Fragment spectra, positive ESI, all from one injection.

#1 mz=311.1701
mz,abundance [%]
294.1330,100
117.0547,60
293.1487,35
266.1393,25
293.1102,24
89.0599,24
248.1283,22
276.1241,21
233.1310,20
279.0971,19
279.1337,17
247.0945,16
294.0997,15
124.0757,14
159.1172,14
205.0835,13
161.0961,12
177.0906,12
Composition C13H27O8+; not identified further. A better scan would help confirm this. Retention 3.7 min.

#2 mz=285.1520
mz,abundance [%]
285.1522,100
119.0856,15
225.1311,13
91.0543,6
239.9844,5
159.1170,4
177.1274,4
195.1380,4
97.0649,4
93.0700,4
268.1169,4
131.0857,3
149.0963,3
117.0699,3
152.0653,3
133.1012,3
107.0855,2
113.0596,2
Best ion formula, uncertain: C15H25O3S+. Retention 3.7 min.
Annotated peaks: 285.1522 C15H25O3S+ (precursor); 225.1311 C13H21OS+ (loss of C2H4O2); 195.1380 C12H19O2+ (loss of C3H6OS); 177.1274 C12H17O+ (loss of C3H8O2S); 159.1170 C12H15+ (loss of C3H10O3S); 152.0653 C9H12S+•; 149.0963 C10H13O+ (loss of C5H12O2S); 133.1012 C10H13+ (loss of C5H12O3S); 131.0857 C10H11+ (loss of C5H14O3S); 119.0856 C9H11+ (loss of C6H14O3S); 117.0699 C9H9+ (loss of C6H16O3S); 113.0596 C6H9O2+ (loss of C9H16OS); 107.0855 C8H11+ (loss of C7H14O3S); 97.0649 C6H9O+ (loss of C9H16O2S); 93.0700 C7H9+ (loss of C8H16O3S); 91.0543 C7H7+ (loss of C8H18O3S)

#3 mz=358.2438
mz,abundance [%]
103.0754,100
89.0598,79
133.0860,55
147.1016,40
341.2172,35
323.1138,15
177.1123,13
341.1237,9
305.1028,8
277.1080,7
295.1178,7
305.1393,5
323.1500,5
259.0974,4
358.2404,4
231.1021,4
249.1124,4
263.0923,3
Tentatively COCCOCCOCCOCCOCCOCCOCCO or a related isomer (C15H32O8, [M+NH4]+). Likely class: Organooxygen compounds. Retention 3.7 min.
Annotated peaks: 358.2404 C15H36NO8+ (precursor); 341.2172 C15H33O8+ (loss of NH3); 177.1123 C8H17O4+ (loss of C7H19NO4); 147.1016 C7H15O3+; 133.0860 C6H13O3+; 103.0754 C5H11O2+; 89.0598 C4H9O2+
Possible structures for C15H32O8 [M+NH4]+ (probability): 0.40 COCCOCCOCCOCCOCCOCCOCCO; 0.60 other

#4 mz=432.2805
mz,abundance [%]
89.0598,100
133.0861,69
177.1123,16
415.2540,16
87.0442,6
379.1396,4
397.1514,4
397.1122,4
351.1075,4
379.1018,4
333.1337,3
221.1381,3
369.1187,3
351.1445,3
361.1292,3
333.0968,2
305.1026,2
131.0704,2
[M+NH4]+ of C18H38O10, probably Nonaethylene glycol, OCCOCCOCCOCCOCCOCCOCCOCCOCCO. Retention 3.7 min.
Annotated peaks: 415.2540 C18H39O10+ (loss of NH3); 177.1123 C8H17O4+; 133.0861 C6H13O3+; 89.0598 C4H9O2+; 87.0442 C4H7O2+
Possible structures for C18H38O10 [M+NH4]+ (probability): 0.85 Nonaethylene glycol, OCCOCCOCCOCCOCCOCCOCCOCCOCCO; 0.15 other

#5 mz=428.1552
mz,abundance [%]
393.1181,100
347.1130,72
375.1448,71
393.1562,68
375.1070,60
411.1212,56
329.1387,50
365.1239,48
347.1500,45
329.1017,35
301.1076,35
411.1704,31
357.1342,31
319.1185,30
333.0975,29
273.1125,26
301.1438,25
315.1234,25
Likely formula C19H22O10 ([M+NH4]+, ion C19H26NO10+). Retention 3.8 min.
Annotated peaks: 393.1181 C19H21O9+ (loss of H2O + NH3); 375.1070 C19H19O8+ (loss of 2 H2O + NH3); 365.1239 C18H21O8+ (loss of CH5NO2); 347.1130 C18H19O7+ (loss of CH7NO3); 333.0975 C17H17O7+ (loss of C2H9NO3); 329.1017 C18H17O6+ (loss of CH9NO4); 319.1185 C17H19O6+ (loss of C2H7NO4); 315.1234 C18H19O5+ (loss of CH7NO5); 301.1438 C18H21O4+ (loss of CH5NO6); 301.1076 C17H17O5+ (loss of C2H9NO5); 273.1125 C16H17O4+ (loss of C3H9NO6)

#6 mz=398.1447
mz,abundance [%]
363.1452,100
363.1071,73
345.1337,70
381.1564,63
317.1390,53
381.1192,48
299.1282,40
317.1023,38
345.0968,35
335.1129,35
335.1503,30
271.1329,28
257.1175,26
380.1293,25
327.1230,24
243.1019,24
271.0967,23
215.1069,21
Composition C18H24NO9+; not identified further. Retention 3.8 min.
Annotated peaks: 381.1192 C18H21O9+ (loss of NH3); 363.1071 C18H19O8+ (loss of H2O + NH3); 345.0968 C18H17O7+ (loss of 2 H2O + NH3); 335.1129 C17H19O7+ (loss of CH5NO2); 317.1023 C17H17O6+ (loss of CH7NO3); 271.1329 C17H19O3+ (loss of CH5NO6); 271.0967 C16H15O4+ (loss of C2H9NO5); 257.1175 C16H17O3+ (loss of C2H7NO6); 243.1019 C15H15O3+ (loss of C3H9NO6); 215.1069 C14H15O2+ (loss of C4H9NO7)

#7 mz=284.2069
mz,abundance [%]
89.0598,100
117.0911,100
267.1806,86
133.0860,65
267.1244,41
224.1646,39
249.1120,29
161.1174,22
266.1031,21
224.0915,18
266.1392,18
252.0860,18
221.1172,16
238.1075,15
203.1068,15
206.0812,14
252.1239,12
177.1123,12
Tentatively 3,6,9,12,15-Pentaoxaheptadecan-1-ol, CCOCCOCCOCCOCCOCCO or a related isomer (C12H26O6, [M+NH4]+). Likely class: Organooxygen compounds. Retention 3.8 min.
Annotated peaks: 267.1806 C12H27O6+ (loss of NH3); 133.0860 C6H13O3+ (loss of C6H17NO3); 117.0911 C6H13O2+ (loss of C6H17NO4); 89.0598 C4H9O2+ (loss of C8H21NO4)
Possible structures for C12H26O6 [M+NH4]+ (probability): 0.34 3,6,9,12,15-Pentaoxaheptadecan-1-ol, CCOCCOCCOCCOCCOCCO; 0.66 other

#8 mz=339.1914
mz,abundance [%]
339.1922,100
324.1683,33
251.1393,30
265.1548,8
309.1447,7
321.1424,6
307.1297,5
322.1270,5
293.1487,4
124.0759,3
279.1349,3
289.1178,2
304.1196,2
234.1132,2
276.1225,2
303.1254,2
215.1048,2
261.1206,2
Best ion formula, uncertain: C17H27N2O5+. A better scan would help confirm this. Retention 3.9 min.
Annotated peaks: 339.1922 C17H27N2O5+ (precursor); 324.1683 C16H24N2O5+•; 309.1447 C15H21N2O5+ (loss of C2H6); 279.1349 C14H19N2O4+ (loss of C3H8O); 276.1225 C15H18NO4+ (loss of C2H9NO); 265.1548 C14H21N2O3+ (loss of C3H6O2); 251.1393 C13H19N2O3+ (loss of C4H8O2); 234.1132 C13H16NO3+ (loss of C4H11NO2); 124.0759 C7H10NO+

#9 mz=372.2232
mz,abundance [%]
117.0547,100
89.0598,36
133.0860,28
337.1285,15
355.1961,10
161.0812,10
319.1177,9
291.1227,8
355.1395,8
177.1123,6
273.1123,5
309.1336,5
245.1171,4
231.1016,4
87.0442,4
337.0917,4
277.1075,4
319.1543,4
Tentatively COC(=O)COCCOCCOCCOCCOCCOCCO or a related isomer (C15H30O9, [M+NH4]+). Retention 3.9 min.
Annotated peaks: 355.1961 C15H31O9+ (loss of NH3); 177.1123 C8H17O4+ (loss of C7H17NO5); 161.0812 C7H13O4+; 133.0860 C6H13O3+; 117.0547 C5H9O3+; 89.0598 C4H9O2+
Possible structures for C15H30O9 [M+NH4]+ (probability): 0.17 COC(=O)COCCOCCOCCOCCOCCOCCO; 0.04 O=C(O)CCOCCOCCOCCOCCOCCOCCO; 0.79 other

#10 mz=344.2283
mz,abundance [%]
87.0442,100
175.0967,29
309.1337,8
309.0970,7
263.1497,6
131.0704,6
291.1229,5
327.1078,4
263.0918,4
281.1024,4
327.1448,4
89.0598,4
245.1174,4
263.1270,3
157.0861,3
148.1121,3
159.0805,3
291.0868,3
Tentatively heptaethylene glycol, OCCOCCOCCOCCOCCOCCOCCO (C14H30O8, [M+NH4]+). Retention 3.9 min.
Annotated peaks: 263.1497 C12H23O6+ (loss of C2H11NO2); 175.0967 C8H15O4+ (loss of C6H19NO4); 131.0704 C6H11O3+; 89.0598 C4H9O2+; 87.0442 C4H7O2+
Possible structures for C14H30O8 [M+NH4]+ (probability): 0.68 heptaethylene glycol, OCCOCCOCCOCCOCCOCCOCCO; 0.32 other

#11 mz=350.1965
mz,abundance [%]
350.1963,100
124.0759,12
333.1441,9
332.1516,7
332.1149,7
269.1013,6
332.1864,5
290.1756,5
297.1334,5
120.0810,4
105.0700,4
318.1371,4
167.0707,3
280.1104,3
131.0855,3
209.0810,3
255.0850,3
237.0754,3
Best ion formula, uncertain: C19H28NO5+. Retention 4.0 min.
Annotated peaks: 350.1963 C19H28NO5+ (precursor); 332.1864 C19H26NO4+ (loss of H2O); 290.1756 C17H24NO3+ (loss of C2H4O2); 237.0754 C12H13O5+ (loss of C7H15N); 209.0810 C11H13O4+ (loss of C8H15NO); 167.0707 C9H11O3+ (loss of C10H17NO2); 131.0855 C10H11+; 124.0759 C7H10NO+; 120.0810 C8H10N+; 105.0700 C8H9+

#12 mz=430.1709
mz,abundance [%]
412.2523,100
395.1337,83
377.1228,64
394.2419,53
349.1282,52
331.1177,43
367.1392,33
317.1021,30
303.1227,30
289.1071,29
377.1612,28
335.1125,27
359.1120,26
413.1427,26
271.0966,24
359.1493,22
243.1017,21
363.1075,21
Likely formula C19H24O10 ([M+NH4]+, ion C19H28NO10+). Retention 4.0 min.
Annotated peaks: 395.1337 C19H23O9+ (loss of H2O + NH3); 377.1228 C19H21O8+ (loss of 2 H2O + NH3); 367.1392 C18H23O8+ (loss of CH5NO2); 363.1075 C18H19O8+ (loss of CH9NO2); 359.1120 C19H19O7+ (loss of H9NO3); 349.1282 C18H21O7+ (loss of CH7NO3); 335.1125 C17H19O7+ (loss of C2H9NO3); 331.1177 C18H19O6+ (loss of CH9NO4); 317.1021 C17H17O6+ (loss of C2H11NO4); 303.1227 C17H19O5+ (loss of C2H9NO5); 289.1071 C16H17O5+ (loss of C3H11NO5); 271.0966 C16H15O4+ (loss of C3H13NO6)

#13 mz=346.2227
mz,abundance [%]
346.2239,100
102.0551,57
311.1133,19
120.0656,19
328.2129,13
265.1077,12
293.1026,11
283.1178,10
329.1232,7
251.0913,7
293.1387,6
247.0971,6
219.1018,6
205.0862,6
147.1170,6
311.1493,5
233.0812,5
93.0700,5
Likely formula C17H31NO6 ([M+H]+, ion C17H32NO6+). Retention 4.0 min.
Annotated peaks: 346.2239 C17H32NO6+ (precursor); 328.2129 C17H30NO5+ (loss of H2O); 147.1170 C11H15+ (loss of C6H17NO6); 120.0656 C4H10NO3+; 102.0551 C4H8NO2+; 93.0700 C7H9+
Possible structures for C17H31NO6 [M+H]+ (probability): 0.18 CC(O)C(NC(=O)CCCCCCCCCCCC(=O)O)C(=O)O; 0.82 other

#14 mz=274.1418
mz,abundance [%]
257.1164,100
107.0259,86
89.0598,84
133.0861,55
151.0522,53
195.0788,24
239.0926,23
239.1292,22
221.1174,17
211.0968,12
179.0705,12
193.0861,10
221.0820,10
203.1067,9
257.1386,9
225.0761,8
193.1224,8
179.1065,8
Composition C10H25ClNO5+; not identified further. Retention 4.0 min.
Annotated peaks: 195.0788 C8H16ClO3+ (loss of C2H9NO2); 133.0861 C6H13O3+ (loss of C4H12ClNO2); 107.0259 C4H8ClO+ (loss of C6H17NO4); 89.0598 C4H9O2+ (loss of C6H16ClNO3)

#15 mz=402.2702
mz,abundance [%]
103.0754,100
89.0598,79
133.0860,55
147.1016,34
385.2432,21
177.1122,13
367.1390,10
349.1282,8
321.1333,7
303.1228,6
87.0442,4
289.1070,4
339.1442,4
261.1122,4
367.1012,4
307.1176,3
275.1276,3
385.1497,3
Tentatively COCCOCCOCCOCCOCCOCCOCCOCCO or a related isomer (C17H36O9, [M+NH4]+). Retention 4.1 min.
Annotated peaks: 385.2432 C17H37O9+ (loss of NH3); 177.1122 C8H17O4+; 147.1016 C7H15O3+; 133.0860 C6H13O3+; 103.0754 C5H11O2+; 89.0598 C4H9O2+; 87.0442 C4H7O2+
Possible structures for C17H36O9 [M+NH4]+ (probability): 0.35 COCCOCCOCCOCCOCCOCCOCCOCCO; 0.65 other

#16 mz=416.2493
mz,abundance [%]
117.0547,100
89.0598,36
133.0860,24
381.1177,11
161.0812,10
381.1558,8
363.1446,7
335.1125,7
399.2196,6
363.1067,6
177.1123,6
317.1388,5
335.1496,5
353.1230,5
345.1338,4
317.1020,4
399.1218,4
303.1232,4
Tentatively COC(=O)COCCOCCOCCOCCOCCOCCOCCO or a related isomer (C17H34O10, [M+NH4]+). Retention 4.1 min.
Annotated peaks: 177.1123 C8H17O4+; 161.0812 C7H13O4+; 133.0860 C6H13O3+; 117.0547 C5H9O3+; 89.0598 C4H9O2+
Possible structures for C17H34O10 [M+NH4]+ (probability): 0.38 COC(=O)COCCOCCOCCOCCOCCOCCOCCO; 0.62 other

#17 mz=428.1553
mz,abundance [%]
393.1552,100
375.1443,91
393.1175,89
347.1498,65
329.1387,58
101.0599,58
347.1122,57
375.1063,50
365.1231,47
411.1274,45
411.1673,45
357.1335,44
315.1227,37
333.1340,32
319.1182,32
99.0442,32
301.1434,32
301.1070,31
Likely formula C19H22O10 ([M+NH4]+, ion C19H26NO10+). Retention 4.1 min.
Annotated peaks: 393.1175 C19H21O9+ (loss of H2O + NH3); 365.1231 C18H21O8+ (loss of CH5NO2); 347.1122 C18H19O7+ (loss of CH7NO3); 333.1340 C18H21O6+ (loss of CH5NO4); 319.1182 C17H19O6+ (loss of C2H7NO4); 315.1227 C18H19O5+ (loss of CH7NO5); 301.1434 C18H21O4+ (loss of CH5NO6); 301.1070 C17H17O5+ (loss of C2H9NO5); 101.0599 C5H9O2+; 99.0442 C5H7O2+

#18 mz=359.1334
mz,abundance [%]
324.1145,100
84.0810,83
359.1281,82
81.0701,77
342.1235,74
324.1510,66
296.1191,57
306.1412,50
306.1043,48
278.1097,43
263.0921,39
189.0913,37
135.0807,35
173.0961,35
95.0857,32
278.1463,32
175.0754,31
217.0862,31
By mass alone: 135.0807 C9H11O+, 95.0857 C7H11+, 84.0810 C5H10N+, 81.0701 C6H9+. No confident formula. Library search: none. Retention 4.2 min.

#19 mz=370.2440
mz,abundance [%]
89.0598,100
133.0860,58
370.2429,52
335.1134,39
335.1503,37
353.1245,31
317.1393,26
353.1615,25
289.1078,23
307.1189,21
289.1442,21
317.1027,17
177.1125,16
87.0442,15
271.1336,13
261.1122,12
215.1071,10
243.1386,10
Likely formula C16H32O8 ([M+NH4]+, ion C16H36NO8+). Much of the strong signal is not assigned to this ion. Retention 4.2 min.

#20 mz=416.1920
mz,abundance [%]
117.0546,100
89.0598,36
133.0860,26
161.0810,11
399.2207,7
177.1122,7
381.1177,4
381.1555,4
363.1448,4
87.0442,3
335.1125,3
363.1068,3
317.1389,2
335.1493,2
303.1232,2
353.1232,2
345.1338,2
Best ion formula, uncertain: C19H30NO9+. Retention 4.2 min.
Annotated peaks: 177.1122 C8H17O4+; 161.0810 C7H13O4+; 133.0860 C6H13O3+; 117.0546 C5H9O3+; 89.0598 C4H9O2+
Possible structures for C19H26O9 [M+NH4]+ (probability): 0.31 COC(=O)COCCOCCOCCOCCOC(=O)C(=O)c1ccccc1; 0.69 other

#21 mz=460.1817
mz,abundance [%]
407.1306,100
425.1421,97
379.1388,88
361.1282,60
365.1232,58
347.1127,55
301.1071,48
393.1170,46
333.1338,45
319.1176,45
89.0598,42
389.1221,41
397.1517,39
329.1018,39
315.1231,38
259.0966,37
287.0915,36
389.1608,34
Likely formula C20H26O11 ([M+NH4]+, ion C20H30NO11+). Retention 4.2 min.
Annotated peaks: 379.1388 C19H23O8+ (loss of CH7NO3); 365.1232 C18H21O8+ (loss of C2H9NO3); 361.1282 C19H21O7+ (loss of CH9NO4); 347.1127 C18H19O7+ (loss of C2H11NO4); 333.1338 C18H21O6+ (loss of C2H9NO5); 329.1018 C18H17O6+ (loss of C2H13NO5); 319.1176 C17H19O6+ (loss of C3H11NO5); 315.1231 C18H19O5+ (loss of C2H11NO6); 301.1071 C17H17O5+ (loss of C3H13NO6); 89.0598 C4H9O2+

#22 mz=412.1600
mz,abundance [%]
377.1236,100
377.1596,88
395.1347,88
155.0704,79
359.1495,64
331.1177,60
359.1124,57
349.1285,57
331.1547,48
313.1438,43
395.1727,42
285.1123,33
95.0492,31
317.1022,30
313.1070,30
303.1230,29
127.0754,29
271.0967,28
Likely formula C19H22O9 ([M+NH4]+, ion C19H26NO9+). Retention 4.3 min.
Annotated peaks: 395.1347 C19H23O9+ (loss of NH3); 377.1236 C19H21O8+ (loss of H2O + NH3); 359.1124 C19H19O7+ (loss of 2 H2O + NH3); 349.1285 C18H21O7+ (loss of CH5NO2); 331.1177 C18H19O6+ (loss of CH7NO3); 317.1022 C17H17O6+ (loss of C2H9NO3); 313.1070 C18H17O5+ (loss of CH9NO4); 303.1230 C17H19O5+ (loss of C2H7NO4); 285.1123 C17H17O4+ (loss of C2H9NO5); 271.0967 C16H15O4+ (loss of C3H11NO5); 155.0704 C8H11O3+; 127.0754 C7H11O2+; 95.0492 C6H7O+

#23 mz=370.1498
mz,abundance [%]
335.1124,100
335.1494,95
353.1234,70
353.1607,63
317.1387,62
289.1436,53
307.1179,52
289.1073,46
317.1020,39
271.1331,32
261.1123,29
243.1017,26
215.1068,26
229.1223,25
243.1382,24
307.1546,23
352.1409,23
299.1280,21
Likely formula C17H20O8 ([M+NH4]+, ion C17H24NO8+). Retention 4.3 min.
Annotated peaks: 353.1234 C17H21O8+ (loss of NH3); 335.1124 C17H19O7+ (loss of H2O + NH3); 317.1020 C17H17O6+ (loss of 2 H2O + NH3); 307.1179 C16H19O6+ (loss of CH5NO2); 289.1073 C16H17O5+ (loss of CH7NO3); 261.1123 C15H17O4+ (loss of C2H7NO4); 243.1382 C16H19O2+ (loss of CH5NO6); 243.1017 C15H15O3+ (loss of C2H9NO5); 229.1223 C15H17O2+ (loss of C2H7NO6); 215.1068 C14H15O2+ (loss of C3H9NO6)

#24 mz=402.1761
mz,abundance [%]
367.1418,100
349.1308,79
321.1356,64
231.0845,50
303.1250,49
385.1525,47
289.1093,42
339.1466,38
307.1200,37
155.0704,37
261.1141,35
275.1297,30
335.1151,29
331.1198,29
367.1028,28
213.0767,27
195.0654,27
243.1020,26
Composition C18H28NO9+; not identified further. A better scan would help confirm this. Retention 4.4 min.

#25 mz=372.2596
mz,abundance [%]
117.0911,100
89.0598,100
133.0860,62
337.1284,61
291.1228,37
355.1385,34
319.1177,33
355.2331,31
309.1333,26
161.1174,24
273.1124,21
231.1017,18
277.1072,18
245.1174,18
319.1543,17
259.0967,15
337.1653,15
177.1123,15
Likely formula C16H34O8 ([M+NH4]+, ion C16H38NO8+). Retention 4.4 min.

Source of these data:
Source given for the study: Ocean Environmental Samples
Mass spectrometer: Q Exactive
Method: Q Exactive LC-MS
Data set: 220420 PlumesBlooms EnvMetabOrbi
Repository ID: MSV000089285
